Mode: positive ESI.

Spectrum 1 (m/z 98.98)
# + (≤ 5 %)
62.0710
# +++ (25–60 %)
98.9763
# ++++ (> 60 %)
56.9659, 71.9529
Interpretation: Reads as inorganic or metal-containing ion. This scan alone may not settle the call. tR 2183 s.

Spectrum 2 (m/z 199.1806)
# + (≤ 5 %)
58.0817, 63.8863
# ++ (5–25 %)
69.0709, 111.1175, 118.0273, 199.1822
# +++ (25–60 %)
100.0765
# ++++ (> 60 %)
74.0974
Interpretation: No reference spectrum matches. No formula scored well. Low-mass fragments fit 111.1175 C8H15+, 74.0974 C4H12N+, 69.0709 C5H9+. tR 2187 s.

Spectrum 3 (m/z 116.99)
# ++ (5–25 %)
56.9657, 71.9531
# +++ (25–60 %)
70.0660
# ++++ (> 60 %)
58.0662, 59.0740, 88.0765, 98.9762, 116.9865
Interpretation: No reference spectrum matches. No formula scored well. tR 2192 s.

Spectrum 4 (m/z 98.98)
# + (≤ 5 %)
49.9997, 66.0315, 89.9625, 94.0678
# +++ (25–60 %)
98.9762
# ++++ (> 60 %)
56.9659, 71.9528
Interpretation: Reads as inorganic or metal-containing ion. This scan alone may not settle the call. tR 2193 s.

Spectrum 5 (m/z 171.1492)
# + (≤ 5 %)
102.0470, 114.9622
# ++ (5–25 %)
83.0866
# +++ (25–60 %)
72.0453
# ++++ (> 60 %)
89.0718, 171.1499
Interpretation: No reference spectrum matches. No formula scored well. Low-mass fragments fit 89.0718 C3H9N2O+, 83.0866 C6H11+, 72.0453 C3H6NO+. tR 2203 s.

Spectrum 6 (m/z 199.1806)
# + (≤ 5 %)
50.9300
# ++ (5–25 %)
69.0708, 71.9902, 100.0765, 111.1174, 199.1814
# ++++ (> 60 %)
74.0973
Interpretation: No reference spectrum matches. No formula scored well. Low-mass fragments fit 111.1174 C8H15+, 74.0973 C4H12N+, 69.0708 C5H9+. tR 2208 s.

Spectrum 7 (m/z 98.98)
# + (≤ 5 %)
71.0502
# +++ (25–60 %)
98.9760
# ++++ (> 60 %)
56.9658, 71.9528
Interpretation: Reads as inorganic or metal-containing ion. tR 2215 s.

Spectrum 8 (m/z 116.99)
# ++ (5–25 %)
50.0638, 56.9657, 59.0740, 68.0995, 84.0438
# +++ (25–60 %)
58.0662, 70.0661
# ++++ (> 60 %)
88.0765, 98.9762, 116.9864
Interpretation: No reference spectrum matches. No formula scored well. tR 2215 s.

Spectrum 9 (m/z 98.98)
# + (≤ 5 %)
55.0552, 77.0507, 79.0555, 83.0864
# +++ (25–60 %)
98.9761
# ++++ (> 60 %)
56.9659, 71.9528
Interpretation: Reads as inorganic or metal-containing ion. tR 2225 s.

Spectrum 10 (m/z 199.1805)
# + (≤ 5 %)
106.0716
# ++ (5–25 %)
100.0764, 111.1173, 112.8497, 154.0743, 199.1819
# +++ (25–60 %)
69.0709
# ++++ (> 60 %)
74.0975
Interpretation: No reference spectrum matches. No formula scored well. Low-mass fragments fit 111.1173 C8H15+, 74.0975 C4H12N+, 69.0709 C5H9+. tR 2229 s.

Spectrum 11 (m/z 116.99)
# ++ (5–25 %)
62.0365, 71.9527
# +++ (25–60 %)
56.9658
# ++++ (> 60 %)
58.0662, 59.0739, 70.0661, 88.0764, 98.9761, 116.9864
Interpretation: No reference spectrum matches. No formula scored well. tR 2236 s.

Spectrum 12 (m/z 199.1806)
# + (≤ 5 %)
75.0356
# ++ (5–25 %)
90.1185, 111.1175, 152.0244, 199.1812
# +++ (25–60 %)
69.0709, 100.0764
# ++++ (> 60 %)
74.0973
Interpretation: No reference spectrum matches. No formula scored well. Low-mass fragments fit 111.1175 C8H15+, 74.0973 C4H12N+, 69.0709 C5H9+. tR 2240 s.

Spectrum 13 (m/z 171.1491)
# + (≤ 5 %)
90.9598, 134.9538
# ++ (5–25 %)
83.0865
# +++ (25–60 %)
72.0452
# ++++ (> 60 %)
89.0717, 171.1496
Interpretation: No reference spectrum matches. No formula scored well. Low-mass fragments fit 89.0717 C3H9N2O+, 83.0865 C6H11+, 72.0452 C3H6NO+. tR 2245 s.

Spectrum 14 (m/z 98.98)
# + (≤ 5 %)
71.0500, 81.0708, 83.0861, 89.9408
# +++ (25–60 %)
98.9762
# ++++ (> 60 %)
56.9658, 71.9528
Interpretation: Reads as inorganic or metal-containing ion. tR 2246 s.

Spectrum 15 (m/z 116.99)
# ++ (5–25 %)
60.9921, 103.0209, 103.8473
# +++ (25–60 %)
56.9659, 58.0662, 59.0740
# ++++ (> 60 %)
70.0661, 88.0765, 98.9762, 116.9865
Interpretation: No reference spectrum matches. No formula scored well. tR 2258 s.

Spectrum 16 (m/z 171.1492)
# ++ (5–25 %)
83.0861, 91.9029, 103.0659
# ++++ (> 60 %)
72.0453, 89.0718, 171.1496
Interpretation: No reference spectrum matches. No formula scored well. Low-mass fragments fit 89.0718 C3H9N2O+, 83.0861 C6H11+, 72.0453 C3H6NO+. tR 2266 s.

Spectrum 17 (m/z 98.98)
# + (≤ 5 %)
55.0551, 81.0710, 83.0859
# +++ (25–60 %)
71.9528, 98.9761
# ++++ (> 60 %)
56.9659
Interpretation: Reads as inorganic or metal-containing ion. tR 2267 s.

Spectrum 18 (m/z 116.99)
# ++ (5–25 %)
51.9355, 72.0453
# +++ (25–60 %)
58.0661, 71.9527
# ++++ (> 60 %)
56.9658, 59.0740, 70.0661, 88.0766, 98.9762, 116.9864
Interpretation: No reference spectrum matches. No formula scored well. tR 2268 s.

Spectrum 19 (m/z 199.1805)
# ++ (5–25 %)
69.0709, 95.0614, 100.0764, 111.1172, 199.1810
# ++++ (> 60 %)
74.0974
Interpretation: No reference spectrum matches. No formula scored well. Low-mass fragments fit 111.1172 C8H15+, 74.0974 C4H12N+, 69.0709 C5H9+. tR 2272 s.

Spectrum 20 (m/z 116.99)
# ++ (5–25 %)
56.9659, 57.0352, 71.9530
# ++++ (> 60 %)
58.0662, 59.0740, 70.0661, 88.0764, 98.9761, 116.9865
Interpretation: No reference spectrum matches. No formula scored well. tR 2279 s.

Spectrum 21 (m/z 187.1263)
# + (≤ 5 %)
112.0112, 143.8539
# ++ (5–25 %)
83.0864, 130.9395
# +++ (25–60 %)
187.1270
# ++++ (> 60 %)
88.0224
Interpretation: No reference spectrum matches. No formula scored well. Low-mass fragments fit 83.0864 C6H11+. tR 2282 s.

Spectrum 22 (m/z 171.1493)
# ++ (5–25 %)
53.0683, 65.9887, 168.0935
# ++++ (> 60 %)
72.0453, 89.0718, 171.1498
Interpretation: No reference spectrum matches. No formula scored well. Low-mass fragments fit 89.0718 C3H9N2O+, 72.0453 C3H6NO+. tR 2287 s.

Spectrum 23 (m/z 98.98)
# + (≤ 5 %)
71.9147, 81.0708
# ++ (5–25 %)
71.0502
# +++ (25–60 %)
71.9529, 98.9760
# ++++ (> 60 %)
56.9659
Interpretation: Reads as inorganic or metal-containing ion. This scan alone may not settle the call. tR 2289 s.

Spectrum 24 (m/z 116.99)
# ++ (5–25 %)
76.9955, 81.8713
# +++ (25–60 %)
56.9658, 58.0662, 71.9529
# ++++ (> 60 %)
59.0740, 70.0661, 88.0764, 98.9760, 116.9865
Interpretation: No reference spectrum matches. No formula scored well. tR 2289 s.

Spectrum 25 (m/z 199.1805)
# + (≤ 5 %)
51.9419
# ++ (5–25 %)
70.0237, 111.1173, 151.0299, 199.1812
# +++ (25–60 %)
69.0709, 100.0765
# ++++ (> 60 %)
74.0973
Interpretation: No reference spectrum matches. No formula scored well. Low-mass fragments fit 111.1173 C8H15+, 74.0973 C4H12N+, 69.0709 C5H9+. tR 2293 s.

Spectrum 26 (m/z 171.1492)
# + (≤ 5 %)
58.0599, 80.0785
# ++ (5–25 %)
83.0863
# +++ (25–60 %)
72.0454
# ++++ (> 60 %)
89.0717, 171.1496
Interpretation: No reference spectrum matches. No formula scored well. Low-mass fragments fit 89.0717 C3H9N2O+, 83.0863 C6H11+, 72.0454 C3H6NO+. tR 2298 s.

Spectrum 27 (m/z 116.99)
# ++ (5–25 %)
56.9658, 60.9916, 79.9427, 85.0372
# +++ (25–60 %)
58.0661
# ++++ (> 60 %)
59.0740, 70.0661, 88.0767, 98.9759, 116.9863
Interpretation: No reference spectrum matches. No formula scored well. tR 2300 s.

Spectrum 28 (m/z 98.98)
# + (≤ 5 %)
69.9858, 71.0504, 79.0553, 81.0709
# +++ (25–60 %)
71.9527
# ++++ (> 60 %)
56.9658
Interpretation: Reads as inorganic or metal-containing ion. tR 2310 s.

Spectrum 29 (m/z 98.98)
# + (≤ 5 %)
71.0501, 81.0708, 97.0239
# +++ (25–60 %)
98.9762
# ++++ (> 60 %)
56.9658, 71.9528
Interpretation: Reads as inorganic or metal-containing ion. tR 2320 s.

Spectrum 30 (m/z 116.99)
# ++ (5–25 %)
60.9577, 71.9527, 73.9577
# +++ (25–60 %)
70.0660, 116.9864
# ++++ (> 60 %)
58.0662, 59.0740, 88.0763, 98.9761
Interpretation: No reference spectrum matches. No formula scored well. tR 2321 s.

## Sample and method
Organism or sample type: Geodermatophilaceae_bacterium
Acquired on: Q Exactive
Preparation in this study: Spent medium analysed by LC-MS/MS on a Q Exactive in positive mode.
Strain: URHA0031
Method: Q Exactive, positive mode, LC-MS/MS
Treatment: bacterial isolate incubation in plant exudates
Material: spent medium
Project: Avena isolates exudates uptake
